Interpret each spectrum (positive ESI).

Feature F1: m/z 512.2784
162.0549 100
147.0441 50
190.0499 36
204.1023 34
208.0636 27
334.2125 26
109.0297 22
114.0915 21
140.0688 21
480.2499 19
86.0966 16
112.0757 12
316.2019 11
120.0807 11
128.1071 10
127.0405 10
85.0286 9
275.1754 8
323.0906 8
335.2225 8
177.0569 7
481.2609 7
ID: Fragments with one fitting formula: 120.0807 C8H10N+, 86.0966 C5H12N+, 85.0286 C4H5O2+. RT = 2.6 min

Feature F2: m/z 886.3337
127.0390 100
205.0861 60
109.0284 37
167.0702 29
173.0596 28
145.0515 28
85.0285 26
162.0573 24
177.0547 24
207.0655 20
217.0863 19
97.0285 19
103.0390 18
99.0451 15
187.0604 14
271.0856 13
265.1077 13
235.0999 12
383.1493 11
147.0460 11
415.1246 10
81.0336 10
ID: Fragments with one fitting formula: 103.0390 C4H7O3+, 99.0451 C5H7O2+, 85.0285 C4H5O2+. RT = 2.6 min

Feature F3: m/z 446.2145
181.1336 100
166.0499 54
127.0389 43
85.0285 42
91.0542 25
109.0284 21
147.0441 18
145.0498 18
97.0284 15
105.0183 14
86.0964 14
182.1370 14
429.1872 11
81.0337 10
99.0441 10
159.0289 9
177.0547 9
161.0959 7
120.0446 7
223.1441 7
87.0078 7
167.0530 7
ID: Candidate ion formulas, none certain: C19H32N3O9+ (score 0.40, explains 96%). Neutral losses: NH3 to 429.1872. Fragments with one fitting formula: 105.0183 C3H5O4+, 91.0542 C7H7+, 87.0078 C3H3O3+, 86.0964 C5H12N+, 85.0285 C4H5O2+. RT = 2.7 min

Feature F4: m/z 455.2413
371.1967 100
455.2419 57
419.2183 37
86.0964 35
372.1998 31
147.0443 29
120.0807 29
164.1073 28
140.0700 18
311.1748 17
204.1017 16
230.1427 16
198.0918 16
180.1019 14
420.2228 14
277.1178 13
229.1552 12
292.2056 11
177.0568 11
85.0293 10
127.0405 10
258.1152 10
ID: C22H35N2O8+; most likely C22H34N2O8 as [M+H]+. No structure assigned. RT = 2.7 min.
Fragment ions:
- 85.0293 C4H5O2+
- 86.0964 C5H12N+
- 120.0807 C8H10N+
- 140.0700 C7H10NO2+
- 147.0443 C9H7O2+
- 164.1073 C10H14NO+
- 177.0568 C13H7N+•
- 180.1019 C10H14NO2+
- 198.0918 C13H12NO+
- 204.1017 C12H14NO2+
- 229.1552 C11H21N2O3+
- 230.1427 C14H18N2O+•
- 277.1178 C14H17N2O4+ (C8H18O4 lost)
- 292.2056 C21H26N+ (CH9NO8 lost)
- 311.1748 C19H23N2O2+ (C3H12O6 lost)
- 371.1967 C21H27N2O4+ (CH8O4 lost)
- 419.2183 C22H31N2O6+ (2 H2O lost)
- 455.2419 C22H35N2O8+ (precursor)
Structure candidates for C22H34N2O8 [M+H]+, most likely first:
- COC(=O)C(Cc1ccccc1)NC(=O)C(CC(C)C)NCC(=O)C(O)C(O)C(O)CO (in silico) 0.11
- not listed 0.89

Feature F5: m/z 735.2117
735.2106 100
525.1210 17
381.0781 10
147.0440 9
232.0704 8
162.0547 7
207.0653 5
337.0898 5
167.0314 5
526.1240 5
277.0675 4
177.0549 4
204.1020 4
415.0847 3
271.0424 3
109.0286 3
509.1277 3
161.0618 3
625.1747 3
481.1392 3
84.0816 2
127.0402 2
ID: Fragments with one fitting formula: 84.0816 C5H10N+. RT = 2.7 min

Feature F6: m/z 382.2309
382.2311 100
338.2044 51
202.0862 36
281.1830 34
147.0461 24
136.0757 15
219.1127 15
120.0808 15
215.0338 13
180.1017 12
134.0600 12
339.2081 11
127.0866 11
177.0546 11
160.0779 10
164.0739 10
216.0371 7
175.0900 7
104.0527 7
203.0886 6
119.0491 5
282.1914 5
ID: Fragments with one fitting formula: 120.0808 C8H10N+. RT = 2.8 min

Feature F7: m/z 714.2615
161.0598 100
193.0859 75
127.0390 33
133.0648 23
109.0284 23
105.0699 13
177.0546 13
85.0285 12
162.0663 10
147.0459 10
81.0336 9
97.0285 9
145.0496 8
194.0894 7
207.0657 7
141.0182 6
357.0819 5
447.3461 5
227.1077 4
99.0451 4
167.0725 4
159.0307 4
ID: C32H44NO17+; most likely C32H40O17 as [M+NH4]+. No structure assigned. This ion alone may not settle the call. RT = 2.8 min.
Fragment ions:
- 81.0336 C5H5O+
- 85.0285 C4H5O2+
- 97.0285 C5H5O2+
- 99.0451 C5H7O2+
- 105.0699 C8H9+
- 109.0284 C6H5O2+
- 127.0390 C6H7O3+
- 133.0648 C9H9O+
- 141.0182 C6H5O4+
- 145.0496 C6H9O4+
- 161.0598 C10H9O2+
- 177.0546 C10H9O3+
- 193.0859 C11H13O3+
- 207.0657 C11H11O4+
- 227.1077 C15H15O2+
- 357.0819 C15H17O10+

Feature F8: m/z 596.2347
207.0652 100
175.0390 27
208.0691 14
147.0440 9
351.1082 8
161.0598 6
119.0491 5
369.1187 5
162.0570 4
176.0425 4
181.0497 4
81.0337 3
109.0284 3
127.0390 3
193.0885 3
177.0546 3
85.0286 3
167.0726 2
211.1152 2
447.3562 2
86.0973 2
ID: C28H38NO13+; most likely C28H34O13 as [M+NH4]+. No structure assigned. This ion alone may not settle the call. RT = 2.8 min.
Fragment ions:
- 119.0491 C8H7O+
- 147.0440 C9H7O2+
- 161.0598 C10H9O2+
- 175.0390 C10H7O3+
- 207.0652 C11H11O4+
- 351.1082 C17H19O8+
- 369.1187 C17H21O9+

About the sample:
Organism or sample type: Zea mays
Acquired on: Q-Exactive
Preparation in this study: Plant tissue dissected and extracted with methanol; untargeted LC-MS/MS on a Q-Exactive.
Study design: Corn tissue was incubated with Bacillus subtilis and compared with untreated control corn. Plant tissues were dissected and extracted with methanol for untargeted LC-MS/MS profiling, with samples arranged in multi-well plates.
Material: corn plant tissue
Extract: methanol
Treatment: untreated control
Data set: Corn-Bacillus Interaction V
